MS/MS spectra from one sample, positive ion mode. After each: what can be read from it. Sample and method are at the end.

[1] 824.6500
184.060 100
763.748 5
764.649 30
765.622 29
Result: C48H91NO7P+; most likely C48H90NO7P as [M+H]+. No structure assigned. A better scan would help confirm this. Estimated probability 0.75. RT = 22.7 min.
Peak assignments: 184.060 = C8H10NO4+

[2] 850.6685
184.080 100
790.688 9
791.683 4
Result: Best ion formula, uncertain: C50H93NO7P+. A better scan would help confirm this. RT = 23.1 min

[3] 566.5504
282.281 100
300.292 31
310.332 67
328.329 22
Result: Best ion formula, uncertain: C36H72NO3+. A better scan would help confirm this. RT = 23.5 min

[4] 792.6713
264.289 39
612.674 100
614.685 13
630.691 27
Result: Composition C48H90NO7+; not identified further. A better scan would help confirm this. RT = 23.5 min

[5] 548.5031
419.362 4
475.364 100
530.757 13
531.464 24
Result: Composition C35H66NO3+; not identified further. A better scan would help confirm this. Much of the strong signal is not assigned to this ion. RT = 23.5 min

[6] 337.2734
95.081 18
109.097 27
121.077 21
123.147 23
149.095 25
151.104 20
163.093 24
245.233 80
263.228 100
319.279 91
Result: Best ion formula, uncertain: C21H37O3+. RT = 22.6 min

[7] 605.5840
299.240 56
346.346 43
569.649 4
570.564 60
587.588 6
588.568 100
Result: Likely inorganic or metal-containing ion. A better scan would help confirm this. Estimated probability 0.78. RT = 22.7 min

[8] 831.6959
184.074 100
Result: C47H96N2O7P+; most likely C47H95N2O7P as [M+H]+. No structure assigned. Estimated probability 0.83. RT = 22.6 min.
Peak assignments: 184.074 = C5H15NO4P+

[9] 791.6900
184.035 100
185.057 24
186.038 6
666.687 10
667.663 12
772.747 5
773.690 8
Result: Best ion formula, uncertain: C45H94N2O6P+. What was isolated is the M+2 isotope of that ion. RT = 23.7 min

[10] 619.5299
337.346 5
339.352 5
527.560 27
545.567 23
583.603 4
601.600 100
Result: Likely inorganic or metal-containing ion. Estimated probability 0.80. RT = 22.6 min

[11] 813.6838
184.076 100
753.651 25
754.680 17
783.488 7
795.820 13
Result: Probably SM 42:2;O2, C47H93N2O6P, as [M+H]+. Estimated probability 0.83. RT = 22.9 min.
Peak assignments: 753.651 = C46H90O5P+; 184.076 = C12H10NO+

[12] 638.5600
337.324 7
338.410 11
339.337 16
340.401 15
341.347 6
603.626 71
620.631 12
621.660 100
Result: Likely inorganic or metal-containing ion. A better scan would help confirm this. Estimated probability 0.78. RT = 22.6 min

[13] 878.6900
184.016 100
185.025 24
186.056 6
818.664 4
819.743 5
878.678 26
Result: A weak lead: PC O-44:6, C52H94NO7P, [M+H]+. What was isolated is the M+2 isotope of that ion. Estimated probability 0.53. RT = 23.1 min

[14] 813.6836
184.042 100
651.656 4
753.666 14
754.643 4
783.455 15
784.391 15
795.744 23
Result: Best ion formula, uncertain: C47H94N2O6P+. A better scan would help confirm this. Much of the strong signal is not assigned to this ion. RT = 23.9 min

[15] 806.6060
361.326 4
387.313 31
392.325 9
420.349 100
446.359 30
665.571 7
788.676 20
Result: Composition C47H85NO7P+; not identified further. A better scan would help confirm this. RT = 23.2 min

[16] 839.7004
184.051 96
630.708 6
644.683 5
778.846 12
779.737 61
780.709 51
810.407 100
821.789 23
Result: Best ion formula, uncertain: C49H96N2O6P+. A better scan would help confirm this. RT = 23.5 min

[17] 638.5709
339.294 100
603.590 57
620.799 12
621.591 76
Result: Composition C39H76NO5+; not identified further. A better scan would help confirm this. Much of the strong signal is not assigned to this ion. RT = 23.4 min

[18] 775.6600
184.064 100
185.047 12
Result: A weak lead: SM 39:1;O2, C44H89N2O6P, [M+H]+. What was isolated is the M+2 isotope of that ion. Estimated probability 0.58. RT = 22.9 min

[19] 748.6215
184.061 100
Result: Best ion formula, uncertain: C42H87NO7P+. Estimated probability 0.61. RT = 23.0 min.
Peak assignments: 184.061 = C8H10NO4+

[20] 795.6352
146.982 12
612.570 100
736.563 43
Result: C44H89N2NaO6P+; most likely C44H89N2O6P as [M+Na]+. No structure assigned. Class: Sphingolipids. Estimated probability 0.77. RT = 22.7 min.
Peak assignments: 736.563 = C41H80NNaO6P+; 146.982 = C2H5NaO4P+

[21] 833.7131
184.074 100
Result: A weak lead: PC O-39:1, C47H94NO7P, [M+NH4]+. A better scan would help confirm this. Estimated probability 0.65. RT = 23.8 min.
Peak assignments: 184.074 = C5H15NO4P+

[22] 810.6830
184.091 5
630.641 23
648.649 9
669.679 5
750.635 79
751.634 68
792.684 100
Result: Best ion formula, uncertain: C48H92NO8+. A better scan would help confirm this. Estimated probability 0.73. RT = 23.6 min.
Peak assignments: 751.634 = C45H85NO7+•; 750.635 = C46H86O7+•

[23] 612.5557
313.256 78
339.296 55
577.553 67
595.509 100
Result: Composition C37H74NO5+; not identified further. A better scan would help confirm this. Much of the strong signal is not assigned to this ion. RT = 23.4 min

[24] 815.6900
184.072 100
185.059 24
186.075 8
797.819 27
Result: Best ion formula, uncertain: C47H94N2O6P+. What was isolated is the M+2 isotope of that ion. RT = 23.5 min

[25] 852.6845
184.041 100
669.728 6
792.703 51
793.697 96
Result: Best ion formula, uncertain: C50H95NO7P+. A better scan would help confirm this. RT = 23.3 min

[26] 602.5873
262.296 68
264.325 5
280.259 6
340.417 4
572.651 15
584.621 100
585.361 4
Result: Composition C40H76NO2+; not identified further. A better scan would help confirm this. Much of the strong signal is not assigned to this ion. RT = 23.8 min

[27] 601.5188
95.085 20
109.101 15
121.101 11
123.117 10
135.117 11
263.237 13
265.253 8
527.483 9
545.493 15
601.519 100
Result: Best ion formula, uncertain: C39H69O4+. Estimated probability 0.85. RT = 22.5 min.
Peak assignments: 601.519 = C39H69O4+ (precursor); 545.493 = C36H65O3+; 527.483 = C36H63O2+; 265.253 = C18H33O+; 263.237 = C18H31O+; 135.117 = C10H15+; 123.117 = C9H15+; 121.101 = C9H13+; 109.101 = C8H13+; 95.085 = C7H11+

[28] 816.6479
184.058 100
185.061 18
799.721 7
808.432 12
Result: Best ion formula, uncertain: C46H91NO8P+. A better scan would help confirm this. RT = 23.3 min

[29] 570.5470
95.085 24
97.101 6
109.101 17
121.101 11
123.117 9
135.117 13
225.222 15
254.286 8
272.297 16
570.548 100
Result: Fragments with one fitting formula: 135.117 C10H15+, 123.117 C9H15+, 121.101 C9H13+, 109.101 C8H13+, 97.101 C7H13+, 95.085 C7H11+. No formula scored well. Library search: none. RT = 22.7 min

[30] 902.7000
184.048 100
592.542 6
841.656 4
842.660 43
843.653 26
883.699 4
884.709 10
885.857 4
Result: Best ion formula, uncertain: C54H97NO7P+. A better scan would help confirm this. RT = 23.7 min

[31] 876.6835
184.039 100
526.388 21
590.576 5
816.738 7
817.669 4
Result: C52H95NO7P+; most likely C52H94NO7P as [M+H]+. No structure assigned. A better scan would help confirm this. Estimated probability 0.75. RT = 23.8 min.
Peak assignments: 184.039 = C11H6NO2+

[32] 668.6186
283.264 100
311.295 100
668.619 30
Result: Best ion formula, uncertain: C41H82NO5+. RT = 23.9 min.
Peak assignments: 668.619 = C41H82NO5+ (precursor); 311.295 = C20H39O2+; 283.264 = C18H35O2+

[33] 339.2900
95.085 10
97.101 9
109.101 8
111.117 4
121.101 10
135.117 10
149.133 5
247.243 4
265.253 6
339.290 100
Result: C21H39O3+; most likely C21H40O4 as [M+H-H2O]+. No structure assigned. Estimated probability 0.84. RT = 22.6 min.
Peak assignments: 339.290 = C21H39O3+ (precursor); 265.253 = C18H33O+; 247.243 = C18H31+; 149.133 = C11H17+; 135.117 = C10H15+; 121.101 = C9H13+; 111.117 = C8H15+; 109.101 = C8H13+; 97.101 = C7H13+; 95.085 = C7H11+

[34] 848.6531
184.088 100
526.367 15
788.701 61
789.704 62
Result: C50H91NO7P+; most likely C50H90NO7P as [M+H]+. No structure assigned. RT = 22.8 min

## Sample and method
Organism: Homo sapiens
Acquired on: LTQ Velos ETD
Run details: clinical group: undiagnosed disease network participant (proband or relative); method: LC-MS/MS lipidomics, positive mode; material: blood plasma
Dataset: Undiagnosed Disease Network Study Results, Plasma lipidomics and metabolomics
